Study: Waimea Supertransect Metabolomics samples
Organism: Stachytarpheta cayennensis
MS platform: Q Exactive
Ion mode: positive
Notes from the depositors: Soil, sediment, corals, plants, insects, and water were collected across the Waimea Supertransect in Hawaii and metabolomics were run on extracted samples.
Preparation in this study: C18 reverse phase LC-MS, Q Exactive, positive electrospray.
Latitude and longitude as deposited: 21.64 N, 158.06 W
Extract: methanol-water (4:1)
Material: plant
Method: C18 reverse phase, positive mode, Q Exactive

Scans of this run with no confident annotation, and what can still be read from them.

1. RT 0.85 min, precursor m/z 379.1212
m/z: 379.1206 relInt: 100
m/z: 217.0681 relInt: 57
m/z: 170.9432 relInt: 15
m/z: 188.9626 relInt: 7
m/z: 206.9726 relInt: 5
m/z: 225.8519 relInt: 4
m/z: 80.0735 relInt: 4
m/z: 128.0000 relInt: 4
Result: Ion C13H24NaO11+, likely [M+Na]+ of C13H24O11; structure open.
Annotated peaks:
  379.1206 C13H24NaO11+ precursor
  217.0681 C7H14NaO6+ (C6H10O5 lost)

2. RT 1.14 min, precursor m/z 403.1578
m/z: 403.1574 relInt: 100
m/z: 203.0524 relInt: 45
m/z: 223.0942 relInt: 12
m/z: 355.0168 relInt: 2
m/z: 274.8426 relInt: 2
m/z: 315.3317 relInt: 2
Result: Best ion formula, uncertain: C16H28NaO10+.
Annotated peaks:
  403.1574 C16H28NaO10+ precursor
  223.0942 C10H16NaO4+ (C6H12O6 lost)
  203.0524 C6H12NaO6+

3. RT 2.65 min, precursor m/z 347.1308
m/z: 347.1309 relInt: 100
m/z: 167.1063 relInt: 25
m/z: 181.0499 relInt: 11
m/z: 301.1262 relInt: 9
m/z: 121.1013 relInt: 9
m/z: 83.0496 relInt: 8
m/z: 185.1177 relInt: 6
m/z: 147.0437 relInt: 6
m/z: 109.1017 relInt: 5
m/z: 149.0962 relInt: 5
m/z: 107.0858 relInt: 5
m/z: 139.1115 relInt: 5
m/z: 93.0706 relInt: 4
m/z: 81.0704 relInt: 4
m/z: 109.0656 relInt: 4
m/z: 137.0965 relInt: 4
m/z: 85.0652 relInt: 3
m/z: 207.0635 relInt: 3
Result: Ion C13H24NaO9+, likely [M+Na]+ of C13H24O9; structure open. This scan alone may not settle the call.
Possible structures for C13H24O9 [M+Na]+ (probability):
  10% O=C(O)C(O)CCCCCOC1OC(CO)C(O)C(O)C1O (in silico)
  90% something else
Annotated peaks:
  347.1309 C13H24NaO9+ precursor
  301.1262 C12H22NaO7+ (CH2O2 lost)
  185.1177 C10H17O3+ (C3H7NaO6 lost)
  181.0499 C9H9O4+ (C4H15NaO5 lost)
  167.1063 C10H15O2+ (C3H9NaO7 lost)
  149.0962 C10H13O+ (C3H11NaO8 lost)
  147.0437 C9H7O2+
  139.1115 C9H15O+
  137.0965 C9H13O+
  121.1013 C9H13+
  109.1017 C8H13+
  109.0656 C7H9O+
  107.0858 C8H11+
  93.0706 C7H9+
  85.0652 C5H9O+
  83.0496 C5H7O+
  81.0704 C6H9+

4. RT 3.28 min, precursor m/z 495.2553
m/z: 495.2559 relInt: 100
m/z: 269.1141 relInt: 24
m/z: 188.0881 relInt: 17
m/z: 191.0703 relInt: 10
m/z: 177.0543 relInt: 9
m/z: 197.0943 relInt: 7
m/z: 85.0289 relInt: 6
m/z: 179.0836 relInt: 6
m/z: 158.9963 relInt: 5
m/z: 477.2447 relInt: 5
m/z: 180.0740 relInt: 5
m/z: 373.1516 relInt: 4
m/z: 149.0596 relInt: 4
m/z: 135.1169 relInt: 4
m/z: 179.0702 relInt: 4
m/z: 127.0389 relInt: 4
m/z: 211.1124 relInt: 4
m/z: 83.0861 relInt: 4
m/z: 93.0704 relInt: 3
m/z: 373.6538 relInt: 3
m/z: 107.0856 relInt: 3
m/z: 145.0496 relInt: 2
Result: Losses from the precursor: H2O to 477.2447. Fragments with one fitting formula: 145.0496 C6H9O4+, 135.1169 C10H15+, 127.0389 C6H7O3+, 107.0856 C8H11+, 93.0704 C7H9+, 85.0289 C4H5O2+.

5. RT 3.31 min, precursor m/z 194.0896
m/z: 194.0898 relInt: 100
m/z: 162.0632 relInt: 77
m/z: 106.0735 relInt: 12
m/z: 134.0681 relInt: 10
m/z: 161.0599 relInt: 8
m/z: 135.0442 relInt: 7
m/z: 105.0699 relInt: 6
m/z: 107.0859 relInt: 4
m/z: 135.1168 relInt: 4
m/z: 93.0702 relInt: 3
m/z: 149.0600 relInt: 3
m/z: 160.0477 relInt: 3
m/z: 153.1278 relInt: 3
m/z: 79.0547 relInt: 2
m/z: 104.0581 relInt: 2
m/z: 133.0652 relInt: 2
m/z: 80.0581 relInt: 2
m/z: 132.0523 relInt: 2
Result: Losses from the precursor: CH4O to 162.0632, C2H4O2 to 134.0681.

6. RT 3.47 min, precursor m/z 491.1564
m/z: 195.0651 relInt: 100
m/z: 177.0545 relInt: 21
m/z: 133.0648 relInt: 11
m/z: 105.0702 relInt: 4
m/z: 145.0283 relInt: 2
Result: Best ion formula, uncertain: C24H27O11+.
Annotated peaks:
  195.0651 C10H11O4+
  177.0545 C10H9O3+
  133.0648 C9H9O+
  105.0702 C8H9+

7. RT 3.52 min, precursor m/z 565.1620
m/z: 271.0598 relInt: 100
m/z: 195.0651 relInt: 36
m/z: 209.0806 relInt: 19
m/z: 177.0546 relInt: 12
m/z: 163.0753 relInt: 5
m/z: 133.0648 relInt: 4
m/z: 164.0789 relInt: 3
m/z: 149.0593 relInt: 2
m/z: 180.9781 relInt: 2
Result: Candidate ion formulas, none certain: C20H29N4O15+ 0.26.

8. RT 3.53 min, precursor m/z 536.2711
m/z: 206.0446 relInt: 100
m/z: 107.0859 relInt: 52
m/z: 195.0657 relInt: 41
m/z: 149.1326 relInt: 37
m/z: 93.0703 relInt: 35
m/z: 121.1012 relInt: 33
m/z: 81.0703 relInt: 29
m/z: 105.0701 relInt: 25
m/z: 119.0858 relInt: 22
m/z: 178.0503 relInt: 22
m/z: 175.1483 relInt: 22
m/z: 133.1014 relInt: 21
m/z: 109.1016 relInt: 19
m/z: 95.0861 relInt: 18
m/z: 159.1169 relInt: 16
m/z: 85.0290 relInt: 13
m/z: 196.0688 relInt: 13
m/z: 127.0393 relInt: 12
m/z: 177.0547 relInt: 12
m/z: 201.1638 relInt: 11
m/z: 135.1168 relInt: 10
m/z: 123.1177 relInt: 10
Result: Best ion formula, uncertain: C24H42NO12+. Another ion of the same compound would help confirm this.
Annotated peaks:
  206.0446 C10H8NO4+
  201.1638 C15H21+
  195.0657 C10H11O4+
  178.0503 C9H8NO3+
  177.0547 C10H9O3+
  175.1483 C13H19+
  159.1169 C12H15+
  149.1326 C11H17+
  135.1168 C10H15+
  133.1014 C10H13+
  127.0393 C6H7O3+
  123.1177 C9H15+
  121.1012 C9H13+
  119.0858 C9H11+
  109.1016 C8H13+
  107.0859 C8H11+
  105.0701 C8H9+
  95.0861 C7H11+
  93.0703 C7H9+
  85.0290 C4H5O2+
  81.0703 C6H9+
